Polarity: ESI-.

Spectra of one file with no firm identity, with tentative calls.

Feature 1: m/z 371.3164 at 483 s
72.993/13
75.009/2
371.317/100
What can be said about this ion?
The ion is C22H43O4-.
Peaks:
- m/z 72.993 C2HO3-
- m/z 75.009 C2H3O3-
- m/z 371.317 precursor

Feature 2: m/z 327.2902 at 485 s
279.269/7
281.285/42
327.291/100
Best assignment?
The ion is C20H39O3-. Class: Fatty Acyls.
Peaks:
- m/z 279.269 C19H35O- loss of CH4O2
- m/z 281.285 C19H37O- loss of CH2O2
- m/z 327.291 precursor

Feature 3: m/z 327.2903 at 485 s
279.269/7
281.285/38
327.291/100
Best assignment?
The ion is C20H39O3-. Class: Fatty Acyls.
Peaks:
- m/z 279.269 C19H35O- loss of CH4O2
- m/z 281.285 C19H37O- loss of CH2O2
- m/z 327.291 precursor

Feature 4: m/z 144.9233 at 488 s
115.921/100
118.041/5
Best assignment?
Reads as inorganic or metal-containing ion. This scan alone may not settle the call.

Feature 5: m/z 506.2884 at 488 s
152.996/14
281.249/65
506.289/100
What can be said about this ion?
Ion C24H45NO8P-, likely [M-H]- of C24H46NO8P; structure open. Class: Glycerophospholipids.
Peaks:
- m/z 152.996 C3H6O5P-
- m/z 281.249 C18H33O2-
- m/z 506.289 precursor
Possible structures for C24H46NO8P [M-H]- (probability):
- CCCCCCCCC=CCCCCCCCC(=O)OCC(O)COP(=O)(O)OCCNC=O (in silico): 13%
- CCCCCCCCC=CCCCCCCCC(=O)OCC(C)OP(=O)(O)OCC(N)C(=O)O: 6%
- other: 81%

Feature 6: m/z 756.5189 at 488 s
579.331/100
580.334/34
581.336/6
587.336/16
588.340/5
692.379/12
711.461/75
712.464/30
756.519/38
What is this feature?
Best ion formula, uncertain: C41H75NO9P-. This scan alone may not settle the call.

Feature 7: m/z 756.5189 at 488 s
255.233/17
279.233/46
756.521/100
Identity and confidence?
Ion C41H75NO9P-, likely [M-H]- of C41H76NO9P; structure open.
Peaks:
- m/z 255.233 C16H31O2-
- m/z 279.233 C18H31O2-
- m/z 756.521 precursor
Possible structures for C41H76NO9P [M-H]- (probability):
- CCCCCC=CCC=CCCCCCCCC(=O)OC(COC(=O)CCCCCCCCCCCCCCC)COP(=O)(O)OCCNC(C)=O (in silico): 5%
- CCCCCCC=CC=CCCCCCCCC(=O)OCC(COP(=O)(O)OCCNC(=O)CCCCCCCCCCCCCCC)OC(C)=O: 4%
- CCCCCC=CCC=CCCCCCCCC(=O)OCC(COP(=O)(O)OCCNC(C)=O)OC(=O)CCCCCCCCCCCCCCC (in silico): 3%
- CCCCCC=CCC=CCCCCCCCC(=O)OC(COC(C)=O)COP(=O)(O)OCCNC(=O)CCCCCCCCCCCCCCC: 3%
- other: 85%

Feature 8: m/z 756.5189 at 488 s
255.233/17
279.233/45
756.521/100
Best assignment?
Ion C41H75NO9P-, likely [M-H]- of C41H76NO9P; structure open.
Peaks:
- m/z 255.233 C16H31O2-
- m/z 279.233 C18H31O2-
- m/z 756.521 precursor
Possible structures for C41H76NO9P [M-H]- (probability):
- CCCCCC=CCC=CCCCCCCCC(=O)OC(COC(=O)CCCCCCCCCCCCCCC)COP(=O)(O)OCCNC(C)=O (in silico): 5%
- CCCCCCC=CC=CCCCCCCCC(=O)OCC(COP(=O)(O)OCCNC(=O)CCCCCCCCCCCCCCC)OC(C)=O: 4%
- CCCCCC=CCC=CCCCCCCCC(=O)OCC(COP(=O)(O)OCCNC(C)=O)OC(=O)CCCCCCCCCCCCCCC (in silico): 3%
- CCCCCC=CCC=CCCCCCCCC(=O)OC(COC(C)=O)COP(=O)(O)OCCNC(=O)CCCCCCCCCCCCCCC: 3%
- other: 85%

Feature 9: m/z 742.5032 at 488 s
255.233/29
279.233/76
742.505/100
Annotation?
Ion C40H73NO9P-, likely [M-H]- of C40H74NO9P; structure open. Class: Glycerophospholipids.
Peaks:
- m/z 255.233 C16H31O2-
- m/z 279.233 C18H31O2-
- m/z 742.505 precursor
Possible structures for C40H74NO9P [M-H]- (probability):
- CCCCCC=CCC=CCCCCCCCC(=O)OC(COC(=O)CCCCCCCCCCCCCCC)COP(=O)(O)OCCNC=O (in silico): 16%
- other: 84%

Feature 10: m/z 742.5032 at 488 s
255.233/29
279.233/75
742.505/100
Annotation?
Ion C40H73NO9P-, likely [M-H]- of C40H74NO9P; structure open. Class: Glycerophospholipids.
Peaks:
- m/z 255.233 C16H31O2-
- m/z 279.233 C18H31O2-
- m/z 742.505 precursor
Possible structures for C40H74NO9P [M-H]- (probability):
- CCCCCC=CCC=CCCCCCCCC(=O)OC(COC(=O)CCCCCCCCCCCCCCC)COP(=O)(O)OCCNC=O (in silico): 16%
- other: 84%

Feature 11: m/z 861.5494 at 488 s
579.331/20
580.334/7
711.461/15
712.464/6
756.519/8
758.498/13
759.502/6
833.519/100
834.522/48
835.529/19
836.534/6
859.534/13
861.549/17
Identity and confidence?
A weak lead: PI 36:2, C45H83O13P, [M-H]-.
Peaks:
- m/z 579.331 C28H52O10P-
- m/z 711.461 C39H68O9P-
- m/z 758.498 C44H70O10-•
- m/z 833.519 C43H78O13P- loss of C2H4
- m/z 861.549 precursor

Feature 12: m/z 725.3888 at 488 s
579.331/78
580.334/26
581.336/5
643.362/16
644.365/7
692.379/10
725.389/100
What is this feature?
A weak lead: PI 25:1;O, C34H63O14P, [M-H]-. This scan alone may not settle the call.
Peaks:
- m/z 579.331 C28H52O10P-
- m/z 643.362 C33H56O10P- loss of CH6O4
- m/z 725.389 precursor

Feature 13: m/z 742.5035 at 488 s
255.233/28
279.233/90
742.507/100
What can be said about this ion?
Ion C40H73NO9P-, likely [M-H]- of C40H74NO9P; structure open.
Peaks:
- m/z 255.233 C16H31O2-
- m/z 279.233 C18H31O2-
- m/z 742.507 precursor
Possible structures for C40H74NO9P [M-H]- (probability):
- CCCCCC=CCC=CCCCCCCCC(=O)OC(COC(=O)CCCCCCCCCCCCCCC)COP(=O)(O)OCCNC=O (in silico): 16%
- other: 84%

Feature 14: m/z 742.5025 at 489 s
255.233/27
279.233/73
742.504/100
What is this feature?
Ion C40H73NO9P-, likely [M-H]- of C40H74NO9P; structure open. Class: Glycerophospholipids.
Peaks:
- m/z 255.233 C16H31O2-
- m/z 279.233 C18H31O2-
- m/z 742.504 precursor
Possible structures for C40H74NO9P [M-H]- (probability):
- CCCCCC=CCC=CCCCCCCCC(=O)OC(COC(=O)CCCCCCCCCCCCCCC)COP(=O)(O)OCCNC=O (in silico): 16%
- other: 84%

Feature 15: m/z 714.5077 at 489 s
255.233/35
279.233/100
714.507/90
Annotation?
Likely the lipid PE 34:2 (C39H74NO8P, [M-H]-).
Peaks:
- m/z 255.233 C16H31O2-
- m/z 279.233 C18H31O2-
- m/z 714.507 precursor
